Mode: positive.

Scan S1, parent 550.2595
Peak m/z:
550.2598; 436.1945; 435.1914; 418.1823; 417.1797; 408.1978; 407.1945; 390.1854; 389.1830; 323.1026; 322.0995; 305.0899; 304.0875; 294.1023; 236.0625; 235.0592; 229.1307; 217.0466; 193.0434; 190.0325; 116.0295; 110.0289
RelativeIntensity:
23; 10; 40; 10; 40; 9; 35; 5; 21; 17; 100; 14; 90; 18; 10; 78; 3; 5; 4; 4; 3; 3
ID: Candidate ion formulas, none certain: C27H40N3O7S+ (100% of fragment height). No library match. Elutes at 142 s.

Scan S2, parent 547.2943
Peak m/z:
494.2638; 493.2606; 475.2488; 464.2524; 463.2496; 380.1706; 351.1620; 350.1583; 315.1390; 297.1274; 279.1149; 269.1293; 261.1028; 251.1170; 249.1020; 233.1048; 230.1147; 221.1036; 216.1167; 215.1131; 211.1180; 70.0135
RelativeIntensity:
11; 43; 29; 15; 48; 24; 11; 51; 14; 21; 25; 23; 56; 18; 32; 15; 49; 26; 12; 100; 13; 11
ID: Losses from the precursor: 3 H2O to 493.2606. Formula: undetermined. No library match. Elutes at 161 s.

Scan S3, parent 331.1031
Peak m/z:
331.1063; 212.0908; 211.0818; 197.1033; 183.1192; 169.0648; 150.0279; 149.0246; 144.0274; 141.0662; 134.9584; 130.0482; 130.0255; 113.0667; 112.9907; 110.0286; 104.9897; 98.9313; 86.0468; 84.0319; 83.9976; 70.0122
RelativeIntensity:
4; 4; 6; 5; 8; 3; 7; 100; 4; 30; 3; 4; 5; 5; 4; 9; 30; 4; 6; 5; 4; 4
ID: [M+H]+ of C14H18O9; best candidate, uncertain: O=C(O)c1ccccc1C(=O)OCC(O)C(O)C(O)C(O)CO. A better scan would help confirm this. Elutes at 114 s.
Structure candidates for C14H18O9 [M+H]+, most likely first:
0.62 O=C(O)c1ccccc1C(=O)OCC(O)C(O)C(O)C(O)CO
0.38 other

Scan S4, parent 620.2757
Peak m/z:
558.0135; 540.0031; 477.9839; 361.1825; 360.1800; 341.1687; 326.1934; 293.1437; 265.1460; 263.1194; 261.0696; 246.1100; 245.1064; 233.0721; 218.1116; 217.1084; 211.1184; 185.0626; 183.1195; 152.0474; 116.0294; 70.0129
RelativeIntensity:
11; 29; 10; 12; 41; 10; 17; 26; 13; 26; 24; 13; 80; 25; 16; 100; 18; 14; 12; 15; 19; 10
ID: Candidate ion formulas, none certain: C28H46NO12S+ (91% of fragment height). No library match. Elutes at 188 s.

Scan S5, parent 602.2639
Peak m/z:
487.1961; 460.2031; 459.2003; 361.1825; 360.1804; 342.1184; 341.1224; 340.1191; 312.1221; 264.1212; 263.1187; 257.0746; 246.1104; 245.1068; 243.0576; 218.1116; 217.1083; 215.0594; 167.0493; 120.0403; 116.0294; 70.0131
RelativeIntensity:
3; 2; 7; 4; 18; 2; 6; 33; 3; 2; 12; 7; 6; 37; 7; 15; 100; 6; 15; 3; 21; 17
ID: Candidate ion formulas, none certain: C28H44NO11S+ (94% of fragment height). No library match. Elutes at 199 s.

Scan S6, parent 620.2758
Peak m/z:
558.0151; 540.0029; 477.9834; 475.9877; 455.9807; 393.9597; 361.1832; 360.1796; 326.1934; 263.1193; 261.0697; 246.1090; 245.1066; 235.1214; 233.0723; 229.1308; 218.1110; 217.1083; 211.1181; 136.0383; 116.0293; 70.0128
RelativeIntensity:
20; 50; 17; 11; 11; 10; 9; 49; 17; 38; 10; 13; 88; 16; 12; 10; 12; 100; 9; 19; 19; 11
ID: Best ion formula, uncertain: C29H42N5O8S+. This spectrum alone may not be enough to confirm it. Elutes at 192 s.

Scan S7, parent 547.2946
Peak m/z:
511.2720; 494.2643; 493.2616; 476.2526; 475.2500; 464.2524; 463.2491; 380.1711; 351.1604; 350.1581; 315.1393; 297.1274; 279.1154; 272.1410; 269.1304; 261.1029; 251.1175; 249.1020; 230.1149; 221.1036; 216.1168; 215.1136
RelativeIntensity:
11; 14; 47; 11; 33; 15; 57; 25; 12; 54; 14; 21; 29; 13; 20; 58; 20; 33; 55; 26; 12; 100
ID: Losses from the precursor: 2 H2O to 511.2720, 3 H2O to 493.2616. Formula: undetermined. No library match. Elutes at 159 s.

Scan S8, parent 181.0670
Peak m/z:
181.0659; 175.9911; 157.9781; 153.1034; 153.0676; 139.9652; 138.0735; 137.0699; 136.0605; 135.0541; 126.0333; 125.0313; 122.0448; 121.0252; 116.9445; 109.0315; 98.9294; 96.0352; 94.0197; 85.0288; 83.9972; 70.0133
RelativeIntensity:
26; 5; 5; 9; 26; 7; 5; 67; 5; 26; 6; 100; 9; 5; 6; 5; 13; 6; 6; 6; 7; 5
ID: Best ion formula, uncertain: C13H9O+. This spectrum alone may not be enough to confirm it. Much of the strong signal is not assigned to this ion. Elutes at 133 s.

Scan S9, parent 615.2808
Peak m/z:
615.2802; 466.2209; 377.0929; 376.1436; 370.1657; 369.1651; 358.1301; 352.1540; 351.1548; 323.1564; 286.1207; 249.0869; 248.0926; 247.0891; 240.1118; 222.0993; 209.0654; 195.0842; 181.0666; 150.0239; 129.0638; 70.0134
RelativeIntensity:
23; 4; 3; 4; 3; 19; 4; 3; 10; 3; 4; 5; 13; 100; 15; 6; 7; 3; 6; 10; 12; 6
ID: Candidate ion formulas, none certain: C32H38F3N4O5+ (96% of fragment height). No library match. Elutes at 116 s.

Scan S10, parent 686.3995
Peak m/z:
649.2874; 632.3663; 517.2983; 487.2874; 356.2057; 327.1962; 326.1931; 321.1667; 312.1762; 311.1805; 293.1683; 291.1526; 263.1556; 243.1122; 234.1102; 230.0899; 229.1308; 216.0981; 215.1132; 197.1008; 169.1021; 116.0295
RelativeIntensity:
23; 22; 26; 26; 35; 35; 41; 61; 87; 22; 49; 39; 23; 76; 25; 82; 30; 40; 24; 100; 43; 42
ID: Losses from the precursor: 3 H2O to 632.3663. Low-mass fragments fit 169.1021 C13H13+. Formula: undetermined. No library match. Elutes at 179 s.

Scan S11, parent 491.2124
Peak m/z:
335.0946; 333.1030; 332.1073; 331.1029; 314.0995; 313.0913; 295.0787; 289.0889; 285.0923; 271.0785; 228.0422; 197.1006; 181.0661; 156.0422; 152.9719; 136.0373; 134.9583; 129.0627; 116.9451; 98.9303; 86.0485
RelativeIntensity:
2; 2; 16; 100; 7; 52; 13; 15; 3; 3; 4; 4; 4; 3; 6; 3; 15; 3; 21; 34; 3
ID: Best ion formula, uncertain: C20H36NaO12+. Elutes at 115 s.

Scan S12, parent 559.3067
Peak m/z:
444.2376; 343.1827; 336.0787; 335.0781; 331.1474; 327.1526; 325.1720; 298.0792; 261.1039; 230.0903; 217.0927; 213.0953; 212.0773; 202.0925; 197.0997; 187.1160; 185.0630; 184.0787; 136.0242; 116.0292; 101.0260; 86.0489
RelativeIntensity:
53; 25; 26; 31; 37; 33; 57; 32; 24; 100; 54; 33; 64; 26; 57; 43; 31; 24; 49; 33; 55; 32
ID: Formula: undetermined. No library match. Elutes at 120 s.

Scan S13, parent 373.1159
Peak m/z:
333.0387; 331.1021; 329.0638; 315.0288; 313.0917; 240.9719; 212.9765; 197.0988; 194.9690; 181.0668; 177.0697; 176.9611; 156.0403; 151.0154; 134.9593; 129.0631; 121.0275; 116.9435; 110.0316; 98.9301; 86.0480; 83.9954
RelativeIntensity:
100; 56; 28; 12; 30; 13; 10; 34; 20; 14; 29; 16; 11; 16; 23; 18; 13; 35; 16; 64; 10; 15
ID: Losses from the precursor: C2H2O to 331.1021, C2H4O2 to 313.0917. Formula: undetermined. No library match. Elutes at 116 s.

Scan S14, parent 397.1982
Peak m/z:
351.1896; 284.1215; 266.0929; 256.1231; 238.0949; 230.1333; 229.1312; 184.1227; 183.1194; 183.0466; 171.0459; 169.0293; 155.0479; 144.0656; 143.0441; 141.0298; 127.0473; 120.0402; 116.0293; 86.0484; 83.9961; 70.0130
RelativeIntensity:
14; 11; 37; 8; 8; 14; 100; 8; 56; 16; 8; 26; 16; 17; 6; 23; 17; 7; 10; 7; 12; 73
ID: Losses from the precursor: CH2O2 to 351.1896. Low-mass fragments fit 144.0656 C6H10NO3+, 143.0441 C5H7N2O3+. Formula: undetermined. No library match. Elutes at 160 s.

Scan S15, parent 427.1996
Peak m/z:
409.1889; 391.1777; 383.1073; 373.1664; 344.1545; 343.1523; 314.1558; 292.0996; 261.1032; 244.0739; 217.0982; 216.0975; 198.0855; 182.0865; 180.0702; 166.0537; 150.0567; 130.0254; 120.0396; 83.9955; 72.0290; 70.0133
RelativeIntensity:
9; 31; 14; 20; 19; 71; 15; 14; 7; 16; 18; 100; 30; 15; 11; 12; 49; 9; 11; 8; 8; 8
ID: Losses from the precursor: 2 H2O to 391.1777, 3 H2O to 373.1664. Formula: undetermined. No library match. Elutes at 122 s.

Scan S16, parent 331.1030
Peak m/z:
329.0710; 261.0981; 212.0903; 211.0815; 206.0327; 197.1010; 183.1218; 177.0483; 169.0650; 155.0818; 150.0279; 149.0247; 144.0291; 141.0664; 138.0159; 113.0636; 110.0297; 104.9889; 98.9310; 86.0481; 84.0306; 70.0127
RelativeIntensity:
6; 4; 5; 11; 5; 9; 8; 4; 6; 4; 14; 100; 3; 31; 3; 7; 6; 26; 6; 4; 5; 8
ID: [M+H]+ of C14H18O9; best candidate, uncertain: O=C(O)c1ccccc1C(=O)OCC(O)C(O)C(O)C(O)CO. A better scan would help confirm this. Elutes at 113 s.
Structure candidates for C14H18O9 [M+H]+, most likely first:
0.62 O=C(O)c1ccccc1C(=O)OCC(O)C(O)C(O)C(O)CO
0.38 other

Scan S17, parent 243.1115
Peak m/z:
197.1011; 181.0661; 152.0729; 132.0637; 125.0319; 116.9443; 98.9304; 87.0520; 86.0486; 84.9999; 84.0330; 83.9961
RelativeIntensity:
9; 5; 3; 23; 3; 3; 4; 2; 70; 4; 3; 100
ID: Candidate ion formulas, none certain: C14H15N2O2+ (47% of fragment height). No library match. Elutes at 145 s.

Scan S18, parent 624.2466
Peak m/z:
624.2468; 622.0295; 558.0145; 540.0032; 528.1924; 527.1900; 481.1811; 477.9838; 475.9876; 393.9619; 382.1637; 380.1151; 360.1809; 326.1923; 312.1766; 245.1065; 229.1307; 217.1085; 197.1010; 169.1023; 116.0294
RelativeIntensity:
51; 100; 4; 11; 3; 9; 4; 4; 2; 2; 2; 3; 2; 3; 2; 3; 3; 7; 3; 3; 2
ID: Best ion formula, uncertain: C29H39N5NaO7S+. This spectrum alone may not be enough to confirm it. Much of the strong signal is not assigned to this ion. Elutes at 200 s.

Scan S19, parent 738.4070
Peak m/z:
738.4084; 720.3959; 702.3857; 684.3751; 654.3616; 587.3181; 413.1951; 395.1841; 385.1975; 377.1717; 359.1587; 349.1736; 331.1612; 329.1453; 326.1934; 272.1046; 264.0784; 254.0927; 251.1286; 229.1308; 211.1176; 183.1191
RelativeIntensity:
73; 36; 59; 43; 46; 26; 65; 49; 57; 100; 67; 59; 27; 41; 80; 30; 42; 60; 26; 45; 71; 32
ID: Losses from the precursor: H2O to 720.3959, 2 H2O to 702.3857, 3 H2O to 684.3751. Candidate ion formulas, none certain: C38H60NO13+ (96% of fragment height). Top candidate: [M+H]+ of C38H59NO13. Assuming C38H60NO13+: peaks explained: 377.1717 C24H25O4+, 211.1176 C8H19O6+. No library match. Elutes at 179 s.

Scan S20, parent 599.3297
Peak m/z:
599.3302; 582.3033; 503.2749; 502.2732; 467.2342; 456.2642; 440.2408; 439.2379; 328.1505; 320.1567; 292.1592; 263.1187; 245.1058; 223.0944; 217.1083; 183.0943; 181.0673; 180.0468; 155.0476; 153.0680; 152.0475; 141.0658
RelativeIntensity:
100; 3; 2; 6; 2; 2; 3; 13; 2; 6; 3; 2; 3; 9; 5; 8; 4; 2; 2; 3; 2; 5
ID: Losses from the precursor: NH3 to 582.3033. Candidate ion formulas, none certain: C32H47N4O5S+ (100% of fragment height). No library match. Elutes at 169 s.

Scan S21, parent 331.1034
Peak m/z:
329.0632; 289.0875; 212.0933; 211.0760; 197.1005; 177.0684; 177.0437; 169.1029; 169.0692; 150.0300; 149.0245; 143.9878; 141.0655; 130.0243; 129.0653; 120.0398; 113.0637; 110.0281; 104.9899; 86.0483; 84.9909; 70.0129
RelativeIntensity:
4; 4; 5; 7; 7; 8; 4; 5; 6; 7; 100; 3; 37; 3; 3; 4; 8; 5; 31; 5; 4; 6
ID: [M+H]+ of C14H18O9; best candidate, uncertain: O=C(O)c1ccccc1C(=O)OCC(O)C(O)C(O)C(O)CO. A better scan would help confirm this. Elutes at 116 s.
Structure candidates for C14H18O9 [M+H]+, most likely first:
0.62 O=C(O)c1ccccc1C(=O)OCC(O)C(O)C(O)C(O)CO
0.38 other

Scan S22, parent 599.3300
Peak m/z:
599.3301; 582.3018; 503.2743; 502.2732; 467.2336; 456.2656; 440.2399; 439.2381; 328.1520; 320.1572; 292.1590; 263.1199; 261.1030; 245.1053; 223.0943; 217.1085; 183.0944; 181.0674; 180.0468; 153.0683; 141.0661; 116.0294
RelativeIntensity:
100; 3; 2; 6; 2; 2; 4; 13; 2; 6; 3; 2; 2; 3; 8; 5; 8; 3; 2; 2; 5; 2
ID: Losses from the precursor: NH3 to 582.3018. Candidate ion formulas, none certain: C32H47N4O5S+ (100% of fragment height). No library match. Elutes at 171 s.

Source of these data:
Sample origin: Photobacterium galatheae
Instrument: impact HD
Study design: Four DSMZ bacterial strains were cultured in four DSMZ media at two temperatures and extracted with methanol or water by C18 SPE. The exometabolome was profiled by LC-MS/MS to validate the predicted ngercheumicin nonribosomal peptide cluster of Photobacterium galatheae.
This injection: strain: DSM 100496; setting: growth temperature 30 C; medium: DSMZ medium 535; extract: methanol
Title: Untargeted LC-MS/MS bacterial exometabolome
